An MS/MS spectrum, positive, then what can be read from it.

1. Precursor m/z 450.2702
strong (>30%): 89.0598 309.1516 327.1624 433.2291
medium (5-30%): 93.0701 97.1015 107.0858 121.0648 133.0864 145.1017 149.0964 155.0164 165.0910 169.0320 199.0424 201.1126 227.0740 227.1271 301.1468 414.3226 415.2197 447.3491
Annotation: Tentative composition C21H40NO9+. A better scan would help confirm this. Elutes at 8.1 min.

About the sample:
Source given for the study: environmental samples
MS platform: Q Exactive
Material: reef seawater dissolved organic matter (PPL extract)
Extract: solid-phase extraction (PPL)
Setting: coral reef, Moorea
Project: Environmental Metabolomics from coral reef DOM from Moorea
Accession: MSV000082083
